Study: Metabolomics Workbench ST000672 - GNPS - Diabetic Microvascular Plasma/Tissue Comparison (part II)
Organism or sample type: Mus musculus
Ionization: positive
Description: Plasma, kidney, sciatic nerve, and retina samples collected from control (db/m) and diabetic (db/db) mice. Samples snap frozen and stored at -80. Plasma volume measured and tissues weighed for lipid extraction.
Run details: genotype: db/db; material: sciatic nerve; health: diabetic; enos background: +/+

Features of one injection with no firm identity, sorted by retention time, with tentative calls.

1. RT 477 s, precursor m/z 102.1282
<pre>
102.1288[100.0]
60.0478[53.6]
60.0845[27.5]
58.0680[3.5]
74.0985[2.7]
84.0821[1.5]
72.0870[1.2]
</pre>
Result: Tentative composition C6H16N+.

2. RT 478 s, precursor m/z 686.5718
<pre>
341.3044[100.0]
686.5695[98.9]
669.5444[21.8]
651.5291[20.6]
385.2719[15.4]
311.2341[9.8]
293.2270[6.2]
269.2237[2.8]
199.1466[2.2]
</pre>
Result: Tentative composition C43H76NO5+.
Peaks: 686.5695 C43H76NO5+ precursor | 669.5444 C43H73O5+ loss of NH3 | 385.2719 C25H37O3+ | 341.3044 C21H41O3+ | 293.2270 C22H29+

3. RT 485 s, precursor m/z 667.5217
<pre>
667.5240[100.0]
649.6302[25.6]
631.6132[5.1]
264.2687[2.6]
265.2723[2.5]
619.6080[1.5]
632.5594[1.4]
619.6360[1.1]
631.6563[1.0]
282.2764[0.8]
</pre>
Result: Reads as inorganic or metal-containing ion. Confidence 0.80.

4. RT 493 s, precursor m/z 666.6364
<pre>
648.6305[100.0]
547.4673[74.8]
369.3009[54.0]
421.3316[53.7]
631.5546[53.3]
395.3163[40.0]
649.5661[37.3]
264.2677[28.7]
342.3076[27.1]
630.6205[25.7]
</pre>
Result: Ion C42H84NO4+, likely [M+H]+ of C42H83NO4; structure open.

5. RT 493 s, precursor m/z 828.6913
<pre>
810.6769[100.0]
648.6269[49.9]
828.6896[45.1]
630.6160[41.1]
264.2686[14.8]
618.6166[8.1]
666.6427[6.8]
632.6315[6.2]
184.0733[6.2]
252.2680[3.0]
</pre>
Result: Composition C48H94NO9+; not identified further. Class: Sphingolipids. Confidence 1.00.
Peaks: 828.6896 C48H94NO9+ precursor | 666.6427 C42H84NO4+ | 648.6269 C42H82NO3+ | 632.6315 C42H82NO2+ | 630.6160 C42H80NO2+ | 618.6166 C41H80NO2+ | 264.2686 C18H34N+

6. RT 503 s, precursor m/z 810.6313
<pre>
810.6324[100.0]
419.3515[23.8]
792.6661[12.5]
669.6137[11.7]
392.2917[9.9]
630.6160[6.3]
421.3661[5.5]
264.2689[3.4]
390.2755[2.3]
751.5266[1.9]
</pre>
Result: Tentative composition C47H89NO7P+. This scan alone may not settle the call. Confidence 0.73.
Peaks: 810.6324 C47H89NO7P+ precursor | 630.6160 C42H80NO2+ | 421.3661 C27H49O3+ | 419.3515 C27H47O3+ | 392.2917 C20H43NO4P+ | 390.2755 C20H41NO4P+ | 264.2689 C18H34N+

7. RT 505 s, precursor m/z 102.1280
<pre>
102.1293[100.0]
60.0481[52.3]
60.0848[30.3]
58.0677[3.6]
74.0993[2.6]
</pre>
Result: Tentative composition C6H16N+.

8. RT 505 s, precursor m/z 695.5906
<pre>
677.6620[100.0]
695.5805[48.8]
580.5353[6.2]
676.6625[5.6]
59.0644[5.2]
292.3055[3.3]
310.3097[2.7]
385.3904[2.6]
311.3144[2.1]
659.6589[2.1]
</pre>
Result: Reads as inorganic or metal-containing ion. Confidence 0.80.

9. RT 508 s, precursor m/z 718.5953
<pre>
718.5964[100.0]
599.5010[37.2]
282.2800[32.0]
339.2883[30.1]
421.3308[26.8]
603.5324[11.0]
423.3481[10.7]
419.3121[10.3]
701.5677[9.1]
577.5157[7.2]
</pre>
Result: Tentative composition C44H80NO6+. Confidence 0.84.
Peaks: 718.5964 C44H80NO6+ precursor | 701.5677 C44H77O6+ loss of NH3 | 603.5324 C39H71O4+ | 599.5010 C39H67O4+ | 423.3481 C26H47O4+ | 421.3308 C26H45O4+ | 339.2883 C21H39O3+ | 282.2800 C18H36NO+

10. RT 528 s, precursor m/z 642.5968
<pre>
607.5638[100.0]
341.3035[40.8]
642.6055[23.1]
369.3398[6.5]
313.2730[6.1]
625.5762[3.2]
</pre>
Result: Tentative composition C39H80NO5+.
Peaks: 642.6055 C39H80NO5+ precursor | 607.5638 C39H75O4+ loss of H2O + NH3 | 341.3035 C21H41O3+ | 313.2730 C19H37O3+

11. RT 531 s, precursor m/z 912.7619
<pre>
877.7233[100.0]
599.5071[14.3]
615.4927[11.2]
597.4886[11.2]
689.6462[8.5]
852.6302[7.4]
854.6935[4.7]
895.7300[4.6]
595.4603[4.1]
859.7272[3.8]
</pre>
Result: Tentative composition C57H102NO7+.
Peaks: 877.7233 C57H97O6+ loss of H2O + NH3 | 854.6935 C53H92NO7+ loss of C4H10 | 689.6462 C45H85O4+ | 599.5071 C39H67O4+ | 597.4886 C39H65O4+

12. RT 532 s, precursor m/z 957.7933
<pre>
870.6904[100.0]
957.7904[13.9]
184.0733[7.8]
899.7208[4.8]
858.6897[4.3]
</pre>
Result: Tentative composition C55H110N2O8P+.
Peaks: 957.7904 C55H110N2O8P+ precursor | 899.7208 C51H100N2O8P+ loss of C4H10 | 870.6904 C50H97NO8P+ loss of C5H13N | 184.0733 C5H15NO4P+

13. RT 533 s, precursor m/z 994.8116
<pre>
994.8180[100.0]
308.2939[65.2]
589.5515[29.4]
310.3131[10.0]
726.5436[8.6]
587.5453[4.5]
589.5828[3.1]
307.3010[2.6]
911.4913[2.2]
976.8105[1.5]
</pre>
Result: Ion C59H113NO8P+, likely [M+H]+ of C59H112NO8P; structure open. Class: Glycerophospholipids. Confidence 0.85.
Peaks: 994.8180 C59H113NO8P+ precursor | 726.5436 C41H77NO7P+ | 308.2939 C20H38NO+ | 307.3010 C21H39O+
Ranked candidates for C59H112NO8P [M+H]+: 0.30 CCCCCCCCC=CCCCCCCCCOCC(COP(=O)(O)OCCNC(=O)CCCCCCCC=CCCCCCCCC)OC(=O)CCCCCCCC=CCCCCCCCC | 0.70 not listed

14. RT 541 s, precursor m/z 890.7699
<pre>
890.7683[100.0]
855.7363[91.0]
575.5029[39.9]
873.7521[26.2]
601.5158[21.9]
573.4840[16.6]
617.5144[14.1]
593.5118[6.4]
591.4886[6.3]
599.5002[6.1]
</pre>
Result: Tentative composition C55H102NO7+. What was isolated is the M+2 isotope of that ion. Confidence 0.82.

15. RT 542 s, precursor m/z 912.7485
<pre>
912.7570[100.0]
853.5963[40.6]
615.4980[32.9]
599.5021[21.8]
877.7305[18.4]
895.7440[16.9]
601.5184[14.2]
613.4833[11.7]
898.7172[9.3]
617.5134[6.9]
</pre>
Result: Tentative composition C57H100NO7+. What was isolated is the M+2 isotope of that ion. Confidence 0.57.

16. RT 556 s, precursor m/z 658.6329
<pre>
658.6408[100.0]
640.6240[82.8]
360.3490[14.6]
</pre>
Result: Reads as inorganic or metal-containing ion. This scan alone may not settle the call. Confidence 0.72.

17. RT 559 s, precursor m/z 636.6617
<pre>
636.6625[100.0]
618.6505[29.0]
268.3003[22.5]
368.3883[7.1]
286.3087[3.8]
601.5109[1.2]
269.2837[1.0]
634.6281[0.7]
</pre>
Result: Composition C42H86NO2+; not identified further. This scan alone may not settle the call.

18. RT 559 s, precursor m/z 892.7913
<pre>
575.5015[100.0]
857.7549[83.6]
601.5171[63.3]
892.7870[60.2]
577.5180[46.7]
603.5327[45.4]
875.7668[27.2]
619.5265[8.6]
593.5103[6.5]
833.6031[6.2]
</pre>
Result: Mass differences fit NH3 to 875.7668, H2O + NH3 to 857.7549. No confident formula. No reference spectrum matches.

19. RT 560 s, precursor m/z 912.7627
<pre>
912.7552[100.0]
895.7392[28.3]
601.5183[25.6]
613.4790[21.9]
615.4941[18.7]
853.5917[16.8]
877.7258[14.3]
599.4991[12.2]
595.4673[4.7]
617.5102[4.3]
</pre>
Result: Mass differences fit NH3 to 895.7392, H2O + NH3 to 877.7258. No confident formula. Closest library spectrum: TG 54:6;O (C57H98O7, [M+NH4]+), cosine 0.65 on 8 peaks; too weak to name it.

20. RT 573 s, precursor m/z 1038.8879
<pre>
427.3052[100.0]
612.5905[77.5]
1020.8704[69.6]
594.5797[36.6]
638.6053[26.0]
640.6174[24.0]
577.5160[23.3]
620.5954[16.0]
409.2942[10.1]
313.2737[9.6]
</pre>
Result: Ion C62H120NO10+, likely [M+H]+ of C62H119NO10; structure open. Class: Sphingolipids. Confidence 0.91.
Peaks: 640.6174 C44H80O2+• | 638.6053 C40H80NO4+ | 620.5954 C40H78NO3+ | 612.5905 C38H78NO4+ | 594.5797 C38H76NO3+ | 577.5160 C37H69O4+ | 427.3052 C24H43O6+ | 409.2942 C24H41O5+ | 313.2737 C19H37O3+
Ranked candidates for C62H119NO10 [M+H]+: 0.08 CCCCCCCCCCCCCC=CC(O)C(COC1OC(CO)C(O)C(O)C1OC(=O)CCCCCCCCCCCCCCC)NC(=O)C(O)CCCCCCCCCCCCCCCCCCCC | 0.05 CCCCCCCCCCCC=CC(O)C(COC1OC(CO)C(O)C(O)C1OC(=O)CCCCCCCCCCCCCCC)NC(=O)C(O)CCCCCCCCCCCCCCCCCCCCCC | 0.87 not listed

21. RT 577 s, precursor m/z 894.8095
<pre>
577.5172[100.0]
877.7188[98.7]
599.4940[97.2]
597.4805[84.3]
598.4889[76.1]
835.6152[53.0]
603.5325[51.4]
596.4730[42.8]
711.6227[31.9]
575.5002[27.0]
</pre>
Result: Composition C55H108NO7+; not identified further. This scan alone may not settle the call.

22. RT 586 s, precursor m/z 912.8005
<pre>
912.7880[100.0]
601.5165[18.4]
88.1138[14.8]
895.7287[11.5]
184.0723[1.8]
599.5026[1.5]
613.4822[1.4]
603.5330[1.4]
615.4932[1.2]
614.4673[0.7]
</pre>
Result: Ion C58H106NO6+, likely [M+NH4]+ of C58H102O6; structure open.

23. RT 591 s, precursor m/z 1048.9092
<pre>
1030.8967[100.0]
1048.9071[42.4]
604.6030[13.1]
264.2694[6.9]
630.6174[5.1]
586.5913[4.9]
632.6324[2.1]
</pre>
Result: Tentative composition C64H122NO9+. Class: Sphingolipids. Confidence 0.89.
Peaks: 1048.9071 C64H122NO9+ precursor | 1030.8967 C64H120NO8+ loss of H2O | 630.6174 C42H80NO2+ | 604.6030 C40H78NO2+ | 586.5913 C40H76NO+ | 264.2694 C18H34N+

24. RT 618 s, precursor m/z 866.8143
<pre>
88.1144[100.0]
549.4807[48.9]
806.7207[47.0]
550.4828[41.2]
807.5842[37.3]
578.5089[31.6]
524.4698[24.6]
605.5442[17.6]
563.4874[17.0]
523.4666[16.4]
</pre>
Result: Tentative composition C54H108NO6+.

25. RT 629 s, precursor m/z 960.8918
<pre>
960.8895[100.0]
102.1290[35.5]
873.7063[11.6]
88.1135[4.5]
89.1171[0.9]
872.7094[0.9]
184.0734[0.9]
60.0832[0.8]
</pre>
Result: Tentative composition C61H118NO6+. This scan alone may not settle the call.

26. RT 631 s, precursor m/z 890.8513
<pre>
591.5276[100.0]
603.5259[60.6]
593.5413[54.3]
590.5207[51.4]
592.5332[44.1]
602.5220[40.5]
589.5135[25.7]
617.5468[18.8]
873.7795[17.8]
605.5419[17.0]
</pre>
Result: Tentative composition C57H112NO5+. This spectrum alone may not be enough to confirm it.

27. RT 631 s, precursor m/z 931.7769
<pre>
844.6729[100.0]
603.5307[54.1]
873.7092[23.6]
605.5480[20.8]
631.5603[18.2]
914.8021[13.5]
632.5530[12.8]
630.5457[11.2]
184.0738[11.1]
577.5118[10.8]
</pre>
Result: Tentative composition C59H104NaO6+. Another ion of the same compound would help confirm this.

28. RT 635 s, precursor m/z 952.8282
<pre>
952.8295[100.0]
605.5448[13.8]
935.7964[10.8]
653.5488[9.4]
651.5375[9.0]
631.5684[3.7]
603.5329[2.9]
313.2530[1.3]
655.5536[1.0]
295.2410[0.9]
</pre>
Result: Composition C61H110NO6+; not identified further. Class: Glycerolipids. Confidence 1.00.
Peaks: 952.8295 C61H110NO6+ precursor | 653.5488 C43H73O4+ | 651.5375 C43H71O4+ | 631.5684 C41H75O4+ | 603.5329 C39H71O4+ | 313.2530 C22H33O+ | 295.2410 C22H31+

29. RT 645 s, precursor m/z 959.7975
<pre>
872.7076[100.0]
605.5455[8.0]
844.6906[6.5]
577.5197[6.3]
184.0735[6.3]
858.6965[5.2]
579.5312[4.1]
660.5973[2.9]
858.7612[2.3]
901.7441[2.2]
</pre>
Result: Composition C61H108NaO6+; not identified further. Another ion of the same compound would help confirm this.

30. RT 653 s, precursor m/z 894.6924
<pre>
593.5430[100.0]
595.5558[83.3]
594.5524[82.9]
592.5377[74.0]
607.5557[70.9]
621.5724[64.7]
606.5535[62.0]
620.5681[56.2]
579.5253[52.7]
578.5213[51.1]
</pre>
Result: Tentatively the lipid PC 42:1 (C50H98NO8P, [M+Na]+). This scan alone may not settle the call. Confidence 0.59.
